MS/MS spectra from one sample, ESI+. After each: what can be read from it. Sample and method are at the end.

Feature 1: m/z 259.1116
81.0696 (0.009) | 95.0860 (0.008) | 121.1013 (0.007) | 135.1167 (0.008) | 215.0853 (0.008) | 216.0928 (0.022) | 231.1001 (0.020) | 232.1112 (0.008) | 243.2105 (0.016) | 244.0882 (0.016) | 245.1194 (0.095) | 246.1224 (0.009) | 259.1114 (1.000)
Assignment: By mass alone: 135.1167 C10H15+, 95.0860 C7H11+, 81.0696 C6H9+. No confident formula. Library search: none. tR 327 s.

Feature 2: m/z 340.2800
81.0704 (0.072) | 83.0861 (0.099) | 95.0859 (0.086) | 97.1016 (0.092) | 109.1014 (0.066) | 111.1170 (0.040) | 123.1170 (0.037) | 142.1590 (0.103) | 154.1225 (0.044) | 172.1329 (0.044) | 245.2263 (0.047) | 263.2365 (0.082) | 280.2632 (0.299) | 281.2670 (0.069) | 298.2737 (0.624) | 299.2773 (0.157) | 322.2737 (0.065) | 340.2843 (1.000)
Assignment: By mass alone: 142.1590 C9H20N+, 123.1170 C9H15+, 111.1170 C8H15+, 109.1014 C8H13+, 97.1016 C7H13+, 95.0859 C7H11+, 83.0861 C6H11+, 81.0704 C6H9+. No confident formula. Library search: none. tR 331 s.

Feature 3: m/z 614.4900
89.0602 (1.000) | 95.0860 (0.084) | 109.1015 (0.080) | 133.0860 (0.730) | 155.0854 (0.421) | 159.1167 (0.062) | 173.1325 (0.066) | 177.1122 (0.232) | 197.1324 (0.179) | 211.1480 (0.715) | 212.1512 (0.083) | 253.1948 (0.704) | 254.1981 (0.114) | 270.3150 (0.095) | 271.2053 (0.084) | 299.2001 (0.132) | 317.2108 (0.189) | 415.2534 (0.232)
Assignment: By mass alone: 173.1325 C13H17+, 159.1167 C12H15+, 155.0854 C12H11+, 109.1015 C8H13+, 95.0860 C7H11+, 89.0602 C4H9O2+. Commonly read as 89.0602 (polyethylene glycol unit), though other structures fit. No confident formula. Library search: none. tR 333 s.

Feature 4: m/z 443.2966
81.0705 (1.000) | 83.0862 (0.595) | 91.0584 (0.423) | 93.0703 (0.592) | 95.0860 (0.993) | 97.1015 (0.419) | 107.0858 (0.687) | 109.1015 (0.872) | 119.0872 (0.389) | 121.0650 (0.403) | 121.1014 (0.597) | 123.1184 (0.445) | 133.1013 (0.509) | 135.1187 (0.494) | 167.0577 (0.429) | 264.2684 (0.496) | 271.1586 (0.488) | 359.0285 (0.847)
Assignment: By mass alone: 133.1013 C10H13+, 109.1015 C8H13+, 107.0858 C8H11+, 97.1015 C7H13+, 95.0860 C7H11+, 93.0703 C7H9+, 83.0862 C6H11+, 81.0705 C6H9+. No confident formula. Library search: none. tR 334 s.

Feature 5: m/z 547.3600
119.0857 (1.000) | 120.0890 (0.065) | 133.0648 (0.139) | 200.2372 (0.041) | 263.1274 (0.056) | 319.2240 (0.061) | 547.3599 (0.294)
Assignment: C30H52NaO7+; most likely C30H52O7 as [M+Na]+. No structure assigned. A better scan would help confirm this. (p = 0.91). tR 337 s.
Peak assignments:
- 119.0857 C9H11+
- 133.0648 C9H9O+
- 319.2240 C18H32NaO3+
- 547.3599 precursor

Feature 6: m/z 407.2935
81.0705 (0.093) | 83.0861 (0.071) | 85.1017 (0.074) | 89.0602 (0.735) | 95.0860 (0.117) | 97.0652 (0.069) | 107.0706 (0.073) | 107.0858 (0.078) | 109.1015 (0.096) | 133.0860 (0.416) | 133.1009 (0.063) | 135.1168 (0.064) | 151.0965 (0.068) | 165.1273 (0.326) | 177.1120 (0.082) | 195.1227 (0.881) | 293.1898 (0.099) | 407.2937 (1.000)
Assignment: By mass alone: 135.1168 C10H15+, 133.1009 C10H13+, 109.1015 C8H13+, 107.0858 C8H11+, 107.0706 C4H11O3+, 95.0860 C7H11+, 89.0602 C4H9O2+, 85.1017 C6H13+, 83.0861 C6H11+, 81.0705 C6H9+. Commonly read as 89.0602 (polyethylene glycol unit), though other structures fit. No confident formula. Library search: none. tR 342 s.

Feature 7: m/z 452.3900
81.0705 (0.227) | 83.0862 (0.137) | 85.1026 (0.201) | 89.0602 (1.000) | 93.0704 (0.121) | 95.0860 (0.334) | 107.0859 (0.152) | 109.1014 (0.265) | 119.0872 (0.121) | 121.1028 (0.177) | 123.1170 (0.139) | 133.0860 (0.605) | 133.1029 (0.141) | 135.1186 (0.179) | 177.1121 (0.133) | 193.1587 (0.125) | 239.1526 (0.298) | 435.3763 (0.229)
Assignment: By mass alone: 123.1170 C9H15+, 109.1014 C8H13+, 107.0859 C8H11+, 95.0860 C7H11+, 93.0704 C7H9+, 89.0602 C4H9O2+, 83.0862 C6H11+, 81.0705 C6H9+. Commonly read as 89.0602 (polyethylene glycol unit), though other structures fit. No confident formula. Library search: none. tR 344 s.

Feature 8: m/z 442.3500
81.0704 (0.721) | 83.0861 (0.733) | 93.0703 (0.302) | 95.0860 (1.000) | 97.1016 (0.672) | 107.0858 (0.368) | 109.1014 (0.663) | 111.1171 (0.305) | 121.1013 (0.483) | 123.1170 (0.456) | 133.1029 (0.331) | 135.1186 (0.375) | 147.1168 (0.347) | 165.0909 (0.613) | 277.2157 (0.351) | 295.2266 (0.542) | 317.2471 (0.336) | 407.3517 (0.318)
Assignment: By mass alone: 147.1168 C11H15+, 123.1170 C9H15+, 111.1171 C8H15+, 109.1014 C8H13+, 107.0858 C8H11+, 97.1016 C7H13+, 95.0860 C7H11+, 93.0703 C7H9+, 83.0861 C6H11+, 81.0704 C6H9+. No confident formula. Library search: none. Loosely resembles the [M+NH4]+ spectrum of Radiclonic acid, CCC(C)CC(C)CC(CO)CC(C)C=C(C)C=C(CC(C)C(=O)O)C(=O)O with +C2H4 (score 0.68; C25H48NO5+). tR 347 s.

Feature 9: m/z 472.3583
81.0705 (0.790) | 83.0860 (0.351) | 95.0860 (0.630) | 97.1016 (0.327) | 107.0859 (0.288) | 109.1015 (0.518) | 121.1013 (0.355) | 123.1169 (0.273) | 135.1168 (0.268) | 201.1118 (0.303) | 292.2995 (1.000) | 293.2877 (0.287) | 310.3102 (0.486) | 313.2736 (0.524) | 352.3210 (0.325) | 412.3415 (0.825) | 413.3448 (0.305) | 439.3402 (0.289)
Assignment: By mass alone: 135.1168 C10H15+, 123.1169 C9H15+, 109.1015 C8H13+, 107.0859 C8H11+, 97.1016 C7H13+, 95.0860 C7H11+, 83.0860 C6H11+, 81.0705 C6H9+. No confident formula. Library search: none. tR 349 s.

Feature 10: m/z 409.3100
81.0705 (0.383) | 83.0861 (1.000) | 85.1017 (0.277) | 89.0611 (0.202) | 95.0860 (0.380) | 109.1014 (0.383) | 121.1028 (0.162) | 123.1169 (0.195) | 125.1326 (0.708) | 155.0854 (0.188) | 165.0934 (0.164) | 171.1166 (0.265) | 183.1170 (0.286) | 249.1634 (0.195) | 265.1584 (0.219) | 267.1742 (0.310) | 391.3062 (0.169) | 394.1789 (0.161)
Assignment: By mass alone: 171.1166 C13H15+, 155.0854 C12H11+, 125.1326 C9H17+, 123.1169 C9H15+, 109.1014 C8H13+, 95.0860 C7H11+, 85.1017 C6H13+, 83.0861 C6H11+, 81.0705 C6H9+. No confident formula. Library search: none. tR 350 s.

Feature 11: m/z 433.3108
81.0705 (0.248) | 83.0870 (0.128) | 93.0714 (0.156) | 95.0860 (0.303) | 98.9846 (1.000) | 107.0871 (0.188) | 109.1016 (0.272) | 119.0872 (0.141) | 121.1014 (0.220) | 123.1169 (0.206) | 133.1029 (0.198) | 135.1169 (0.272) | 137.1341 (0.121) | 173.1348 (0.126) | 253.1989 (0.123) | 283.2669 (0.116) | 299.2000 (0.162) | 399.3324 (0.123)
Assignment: Tentative composition C30H41O2+. This ion alone may not settle the call. Some main peaks are unassigned, so the spectrum may be mixed. tR 351 s.

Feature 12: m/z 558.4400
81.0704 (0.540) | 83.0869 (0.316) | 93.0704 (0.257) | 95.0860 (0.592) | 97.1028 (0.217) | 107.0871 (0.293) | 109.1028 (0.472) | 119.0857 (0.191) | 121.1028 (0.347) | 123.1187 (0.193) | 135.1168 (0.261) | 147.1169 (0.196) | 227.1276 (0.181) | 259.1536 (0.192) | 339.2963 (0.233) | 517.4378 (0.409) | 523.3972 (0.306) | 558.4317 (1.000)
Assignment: By mass alone: 147.1169 C11H15+, 135.1168 C10H15+, 119.0857 C9H11+, 95.0860 C7H11+, 93.0704 C7H9+, 81.0704 C6H9+. No confident formula. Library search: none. tR 352 s.

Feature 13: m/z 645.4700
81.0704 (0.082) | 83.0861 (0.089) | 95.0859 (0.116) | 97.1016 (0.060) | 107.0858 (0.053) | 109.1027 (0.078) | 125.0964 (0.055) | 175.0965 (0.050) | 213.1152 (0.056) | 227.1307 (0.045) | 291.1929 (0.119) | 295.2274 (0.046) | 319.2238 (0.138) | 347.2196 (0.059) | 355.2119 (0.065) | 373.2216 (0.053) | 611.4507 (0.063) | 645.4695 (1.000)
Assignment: Tentative composition C37H66NaO7+. A better scan would help confirm this. (p = 0.77). tR 354 s.
Peak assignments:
- 81.0704 C6H9+
- 83.0861 C6H11+
- 95.0859 C7H11+
- 97.1016 C7H13+
- 107.0858 C8H11+
- 125.0964 C8H13O+
- 175.0965 C8H15O4+
- 291.1929 C16H28NaO3+
- 295.2274 C18H31O3+
- 319.2238 C18H32NaO3+
- 347.2196 C19H32NaO4+
- 645.4695 precursor
Structure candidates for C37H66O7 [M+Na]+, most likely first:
- Bullatacin, CCCCCCCCCCC(O)C1CCC(C2CCC(C(O)CCCCCCCCCCC(O)CC3=CC(C)OC3=O)O2)O1: 0.08
- Squamocin, CCCCCCC(O)CCCC(O)C1CCC(C2CCC(C(O)CCCCCCCCCCCCC3=CC(C)OC3=O)O2)O1: 0.04
- Bullatacinone, CCCCCCCCCCC(O)C1CCC(C2CCC(C(O)CCCCCCCCCCC3CC(CC(C)=O)C(=O)O3)O2)O1: 0.03
- not listed: 0.85

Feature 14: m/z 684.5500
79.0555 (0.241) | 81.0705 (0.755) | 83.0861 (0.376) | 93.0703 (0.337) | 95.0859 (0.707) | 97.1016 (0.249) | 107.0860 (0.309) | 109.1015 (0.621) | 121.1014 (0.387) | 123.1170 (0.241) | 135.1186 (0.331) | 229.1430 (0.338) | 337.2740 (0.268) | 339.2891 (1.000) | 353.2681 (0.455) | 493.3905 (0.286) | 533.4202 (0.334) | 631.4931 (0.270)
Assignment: By mass alone: 123.1170 C9H15+, 109.1015 C8H13+, 107.0860 C8H11+, 97.1016 C7H13+, 95.0859 C7H11+, 93.0703 C7H9+, 83.0861 C6H11+, 81.0705 C6H9+. No confident formula. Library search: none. tR 354 s.

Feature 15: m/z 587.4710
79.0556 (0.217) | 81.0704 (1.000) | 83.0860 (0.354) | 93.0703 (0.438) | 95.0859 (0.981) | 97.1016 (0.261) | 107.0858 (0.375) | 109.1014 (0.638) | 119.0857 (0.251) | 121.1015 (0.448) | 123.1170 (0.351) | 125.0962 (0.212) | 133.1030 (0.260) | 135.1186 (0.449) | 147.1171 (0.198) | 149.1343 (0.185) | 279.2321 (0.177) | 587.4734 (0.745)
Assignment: By mass alone: 147.1171 C11H15+, 123.1170 C9H15+, 119.0857 C9H11+, 109.1014 C8H13+, 107.0858 C8H11+, 97.1016 C7H13+, 95.0859 C7H11+, 93.0703 C7H9+, 83.0860 C6H11+, 81.0704 C6H9+. No confident formula. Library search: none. tR 356 s.

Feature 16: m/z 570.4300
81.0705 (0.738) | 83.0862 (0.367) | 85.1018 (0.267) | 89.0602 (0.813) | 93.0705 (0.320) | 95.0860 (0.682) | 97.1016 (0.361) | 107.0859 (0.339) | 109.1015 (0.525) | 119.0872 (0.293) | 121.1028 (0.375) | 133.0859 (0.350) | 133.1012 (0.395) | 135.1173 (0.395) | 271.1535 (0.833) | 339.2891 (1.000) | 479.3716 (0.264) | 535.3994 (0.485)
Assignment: By mass alone: 135.1173 C10H15+, 133.1012 C10H13+, 109.1015 C8H13+, 107.0859 C8H11+, 97.1016 C7H13+, 95.0860 C7H11+, 93.0705 C7H9+, 89.0602 C4H9O2+, 85.1018 C6H13+, 83.0862 C6H11+, 81.0705 C6H9+. Commonly read as 89.0602 (polyethylene glycol unit), though other structures fit. No confident formula. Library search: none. tR 357 s.

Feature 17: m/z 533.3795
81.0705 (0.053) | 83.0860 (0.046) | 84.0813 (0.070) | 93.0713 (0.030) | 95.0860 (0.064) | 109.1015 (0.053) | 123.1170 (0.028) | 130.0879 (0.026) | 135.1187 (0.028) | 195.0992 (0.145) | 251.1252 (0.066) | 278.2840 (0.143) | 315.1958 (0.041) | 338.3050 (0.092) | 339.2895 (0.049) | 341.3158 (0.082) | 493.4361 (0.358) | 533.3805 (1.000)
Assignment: By mass alone: 123.1170 C9H15+, 109.1015 C8H13+, 95.0860 C7H11+, 84.0813 C5H10N+, 83.0860 C6H11+, 81.0705 C6H9+. Commonly read as 84.0813 (lysine or pipecolate immonium), though other structures fit. No confident formula. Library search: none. tR 357 s.

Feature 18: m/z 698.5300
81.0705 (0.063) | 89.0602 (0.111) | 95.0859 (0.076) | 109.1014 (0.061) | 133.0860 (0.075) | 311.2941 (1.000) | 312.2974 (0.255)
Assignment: By mass alone: 109.1014 C8H13+, 95.0859 C7H11+, 89.0602 C4H9O2+, 81.0705 C6H9+. No confident formula. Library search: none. tR 358 s.

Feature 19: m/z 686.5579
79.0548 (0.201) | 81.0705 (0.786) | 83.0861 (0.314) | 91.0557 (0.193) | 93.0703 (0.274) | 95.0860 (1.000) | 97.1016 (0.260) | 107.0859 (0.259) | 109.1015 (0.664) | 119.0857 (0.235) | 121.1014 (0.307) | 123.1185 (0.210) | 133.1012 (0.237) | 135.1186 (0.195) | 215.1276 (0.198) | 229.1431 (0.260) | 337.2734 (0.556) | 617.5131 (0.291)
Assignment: Tentative composition C39H76NO8+. This ion alone may not settle the call. (p = 0.72). tR 360 s.
Peak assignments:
- 79.0548 C6H7+
- 81.0705 C6H9+
- 83.0861 C6H11+
- 93.0703 C7H9+
- 95.0860 C7H11+
- 97.1016 C7H13+
- 107.0859 C8H11+
- 109.1015 C8H13+
- 119.0857 C9H11+
- 133.1012 C10H13+
- 215.1276 C11H19O4+
- 229.1431 C12H21O4+
- 337.2734 C21H37O3+

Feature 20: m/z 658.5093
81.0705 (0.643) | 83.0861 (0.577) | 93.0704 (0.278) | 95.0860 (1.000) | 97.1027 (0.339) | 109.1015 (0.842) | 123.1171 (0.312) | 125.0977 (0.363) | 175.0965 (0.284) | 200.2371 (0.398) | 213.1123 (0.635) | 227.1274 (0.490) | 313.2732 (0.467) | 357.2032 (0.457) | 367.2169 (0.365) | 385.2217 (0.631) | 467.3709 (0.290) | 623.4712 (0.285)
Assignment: Precursor loses H2O + NH3 to 623.4712. By mass alone: 123.1171 C9H15+, 109.1015 C8H13+, 95.0860 C7H11+, 93.0704 C7H9+, 83.0861 C6H11+, 81.0705 C6H9+. No confident formula. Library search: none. tR 360 s.

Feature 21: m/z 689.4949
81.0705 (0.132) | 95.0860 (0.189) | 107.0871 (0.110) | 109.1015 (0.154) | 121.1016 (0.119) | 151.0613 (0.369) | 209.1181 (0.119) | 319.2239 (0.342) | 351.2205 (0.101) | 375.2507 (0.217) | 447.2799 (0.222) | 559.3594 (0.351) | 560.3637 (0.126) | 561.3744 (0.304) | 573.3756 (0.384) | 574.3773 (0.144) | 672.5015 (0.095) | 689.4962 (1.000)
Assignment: C39H70NaO8+; most likely C39H70O8 as [M+Na]+. No structure assigned. This ion alone may not settle the call. (p = 0.88). tR 362 s.
Peak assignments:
- 81.0705 C6H9+
- 95.0860 C7H11+
- 109.1015 C8H13+
- 151.0613 C5H11O5+
- 209.1181 C12H17O3+
- 319.2239 C18H32NaO3+
- 375.2507 C21H36NaO4+
- 559.3594 C31H52NaO7+
- 561.3744 C31H54NaO7+
- 573.3756 C32H54NaO7+
- 689.4962 precursor

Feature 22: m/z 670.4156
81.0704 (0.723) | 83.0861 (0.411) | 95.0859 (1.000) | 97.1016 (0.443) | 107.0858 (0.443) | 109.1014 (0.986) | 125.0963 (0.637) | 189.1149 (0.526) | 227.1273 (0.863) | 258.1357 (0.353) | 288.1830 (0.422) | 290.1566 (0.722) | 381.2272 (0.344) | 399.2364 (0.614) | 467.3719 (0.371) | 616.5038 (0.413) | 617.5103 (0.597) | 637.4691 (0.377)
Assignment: Tentative composition C35H60NO11+. (p = 0.71). tR 363 s.
Peak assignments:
- 81.0704 C6H9+
- 83.0861 C6H11+
- 95.0859 C7H11+
- 97.1016 C7H13+
- 107.0858 C8H11+
- 109.1014 C8H13+
- 125.0963 C8H13O+
- 189.1149 C12H15NO+•
- 227.1273 C12H19O4+
- 258.1357 C12H20NO5+
- 288.1830 C14H26NO5+
- 381.2272 C21H33O6+
- 399.2364 C21H35O7+
- 467.3719 C28H51O5+

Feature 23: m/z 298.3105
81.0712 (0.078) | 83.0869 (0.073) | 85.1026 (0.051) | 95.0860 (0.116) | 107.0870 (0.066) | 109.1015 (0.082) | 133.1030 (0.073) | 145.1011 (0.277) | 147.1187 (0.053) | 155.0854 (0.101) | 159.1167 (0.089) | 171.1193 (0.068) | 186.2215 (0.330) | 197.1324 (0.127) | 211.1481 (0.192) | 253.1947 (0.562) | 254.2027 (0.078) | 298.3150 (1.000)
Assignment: By mass alone: 95.0860 C7H11+. No confident formula. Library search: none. tR 366 s.

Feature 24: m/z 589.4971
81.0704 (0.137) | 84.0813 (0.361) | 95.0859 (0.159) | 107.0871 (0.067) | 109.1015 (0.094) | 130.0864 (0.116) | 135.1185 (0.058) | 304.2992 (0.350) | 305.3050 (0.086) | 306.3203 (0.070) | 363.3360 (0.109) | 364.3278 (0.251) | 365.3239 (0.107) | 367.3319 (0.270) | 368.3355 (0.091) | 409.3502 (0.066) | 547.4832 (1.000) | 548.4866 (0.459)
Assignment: By mass alone: 109.1015 C8H13+, 95.0859 C7H11+, 84.0813 C5H10N+, 81.0704 C6H9+. Commonly read as 84.0813 (lysine or pipecolate immonium), though other structures fit. No confident formula. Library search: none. tR 370 s.

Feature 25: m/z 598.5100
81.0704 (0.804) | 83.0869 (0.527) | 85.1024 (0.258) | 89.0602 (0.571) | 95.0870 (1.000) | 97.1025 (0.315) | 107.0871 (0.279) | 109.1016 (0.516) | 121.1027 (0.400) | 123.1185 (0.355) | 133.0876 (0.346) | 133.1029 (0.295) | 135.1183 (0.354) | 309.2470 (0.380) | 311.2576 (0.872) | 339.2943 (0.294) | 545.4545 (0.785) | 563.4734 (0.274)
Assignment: Precursor loses H2O + NH3 to 563.4734. By mass alone: 109.1016 C8H13+, 89.0602 C4H9O2+, 81.0704 C6H9+. Commonly read as 89.0602 (polyethylene glycol unit), though other structures fit. No confident formula. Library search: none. tR 375 s.

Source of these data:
Species named by the depositors: Homo sapiens
Acquired on: Q Exactive
Preparation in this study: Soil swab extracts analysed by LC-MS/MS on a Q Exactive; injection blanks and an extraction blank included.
Material: soil beneath corpse left hip
Time: 12 days since placement
Health: post rupture
Setting: pine forest
Treatment: corpse decomposition
Project: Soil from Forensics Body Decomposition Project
Tags: Corpse, Swab, Decomposition
